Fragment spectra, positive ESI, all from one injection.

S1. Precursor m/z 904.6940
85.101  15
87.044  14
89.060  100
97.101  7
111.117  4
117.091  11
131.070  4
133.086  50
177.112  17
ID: Ion C46H98NO15+, likely [M+NH4]+ of C46H94O15; structure open. Class: Organooxygen compounds. tR 7.3 min.
Structure candidates for C46H94O15 [M+NH4]+, most likely first: CCCCCCCCCCCCCCCCCCOCCOCCOCCOCCOCCOCCOCCOCCOCCOCCOCCOCCOCCOCCO 48%; other 52%
Annotated peaks: m/z 85.101 C6H13+; m/z 87.044 C4H7O2+; m/z 89.060 C4H9O2+; m/z 97.101 C7H13+; m/z 111.117 C8H15+; m/z 117.091 C6H13O2+; m/z 131.070 C6H11O3+; m/z 133.086 C6H13O3+; m/z 177.112 C8H17O4+

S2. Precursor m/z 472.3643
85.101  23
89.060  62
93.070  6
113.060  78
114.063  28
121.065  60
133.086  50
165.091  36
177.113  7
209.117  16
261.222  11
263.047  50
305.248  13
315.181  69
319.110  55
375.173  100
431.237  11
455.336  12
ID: Ion C26H50NO6+, likely [M+NH4]+ of C26H46O6; structure open. tR 5.9 min.
Annotated peaks: m/z 85.101 C6H13+; m/z 93.070 C7H9+; m/z 113.060 C6H9O2+; m/z 121.065 C8H9O+; m/z 165.091 C10H13O2+; m/z 209.117 C12H17O3+; m/z 315.181 C16H27O6+; m/z 455.336 C26H47O6+ loss of NH3

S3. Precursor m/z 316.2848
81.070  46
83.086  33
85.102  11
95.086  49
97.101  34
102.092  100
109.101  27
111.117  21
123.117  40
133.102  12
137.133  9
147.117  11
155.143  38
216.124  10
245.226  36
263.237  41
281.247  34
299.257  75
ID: The ion is C18H38NO3+. A better scan would help confirm this. tR 5.9 min.
Annotated peaks: m/z 81.070 C6H9+; m/z 83.086 C6H11+; m/z 85.102 C6H13+; m/z 95.086 C7H11+; m/z 97.101 C7H13+; m/z 102.092 C5H12NO+; m/z 109.101 C8H13+; m/z 111.117 C8H15+; m/z 123.117 C9H15+; m/z 133.102 C10H13+; m/z 137.133 C10H17+; m/z 147.117 C11H15+; m/z 155.143 C10H19O+; m/z 245.226 C18H29+ loss of H9NO3; m/z 263.237 C18H31O+ loss of 2 H2O + NH3; m/z 281.247 C18H33O2+ loss of H2O + NH3

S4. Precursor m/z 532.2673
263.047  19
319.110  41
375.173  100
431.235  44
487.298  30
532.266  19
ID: Ion formula probably C30H39NNaO6+. Another ion of the same compound would help confirm this. tR 6.1 min.

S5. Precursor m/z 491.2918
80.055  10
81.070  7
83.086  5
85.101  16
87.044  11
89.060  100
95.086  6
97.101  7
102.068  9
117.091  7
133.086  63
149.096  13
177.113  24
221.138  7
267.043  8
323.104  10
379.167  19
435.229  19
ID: Ion C28H44O5P+, likely [M+H]+ of C28H43O5P; structure open. A better scan would help confirm this. tR 6.7 min.
Annotated peaks: m/z 81.070 C6H9+; m/z 83.086 C6H11+; m/z 85.101 C6H13+; m/z 87.044 C4H7O2+; m/z 95.086 C7H11+; m/z 97.101 C7H13+; m/z 117.091 C6H13O2+; m/z 149.096 C10H13O+; m/z 267.043 C12H12O5P+; m/z 323.104 C16H20O5P+; m/z 379.167 C20H28O5P+; m/z 435.229 C24H36O5P+ loss of C4H8

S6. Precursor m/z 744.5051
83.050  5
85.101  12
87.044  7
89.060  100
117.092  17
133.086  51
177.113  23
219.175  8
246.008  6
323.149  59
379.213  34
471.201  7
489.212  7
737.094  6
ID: Ranked ion formulas (unconfirmed): C43H70NO9+ 0.77. The first would be C43H69NO9 as [M+H]+. If C43H70NO9+: assigned ions: 489.212 C26H33O9+, 379.213 C21H31O6+, 323.149 C17H23O6+, 219.175 C15H23O+, 117.092 C6H13O2+, 87.044 C4H7O2+, 85.101 C6H13+, 83.050 C5H7O+. tR 6.9 min.

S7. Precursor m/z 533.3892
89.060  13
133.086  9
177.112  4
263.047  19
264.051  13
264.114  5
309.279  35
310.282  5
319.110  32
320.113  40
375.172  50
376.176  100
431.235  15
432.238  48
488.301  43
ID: Small ions: 133.086 C6H13O3+, 89.060 C4H9O2+. tR 6.5 min.

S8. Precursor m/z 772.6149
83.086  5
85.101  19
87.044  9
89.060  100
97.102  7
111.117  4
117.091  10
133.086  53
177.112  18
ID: Likely CCCCCCCCCCCCCCCCCCOCCOCCOCCOCCOCCOCCOCCOCCOCCOCCOCCO or a close isomer (C40H82O12, [M+NH4]+). tR 7.4 min.
Structure candidates for C40H82O12 [M+NH4]+, most likely first: CCCCCCCCCCCCCCCCCCOCCOCCOCCOCCOCCOCCOCCOCCOCCOCCOCCO 71%; other 29%
Annotated peaks: m/z 83.086 C6H11+; m/z 85.101 C6H13+; m/z 87.044 C4H7O2+; m/z 89.060 C4H9O2+; m/z 97.102 C7H13+; m/z 111.117 C8H15+; m/z 117.091 C6H13O2+; m/z 133.086 C6H13O3+; m/z 177.112 C8H17O4+

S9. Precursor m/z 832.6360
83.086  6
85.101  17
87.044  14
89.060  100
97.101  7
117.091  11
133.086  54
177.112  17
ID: [M+NH4]+ of C42H86O14; a weak lead is CCCCCCCCCCCCCCCCOCCOCCOCCOCCOCCOCCOCCOCCOCCOCCOCCOCCOCCO or something close to it. Class: Organooxygen compounds. tR 6.8 min.
Annotated peaks: m/z 83.086 C6H11+; m/z 85.101 C6H13+; m/z 87.044 C4H7O2+; m/z 89.060 C4H9O2+; m/z 97.101 C7H13+; m/z 117.091 C6H13O2+; m/z 133.086 C6H13O3+; m/z 177.112 C8H17O4+

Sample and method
Organism: Homo sapiens
Mass spectrometer: Q Exactive
Preparation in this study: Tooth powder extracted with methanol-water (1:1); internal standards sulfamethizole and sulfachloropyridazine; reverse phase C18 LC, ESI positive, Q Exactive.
Run details: material: tooth powder; method: C18 reverse phase, ESI positive, Q Exactive; extract: methanol-water (1:1); clinical group: no disease reported
Study: phase2 1000 teeth
Keywords: Teeth, Stains
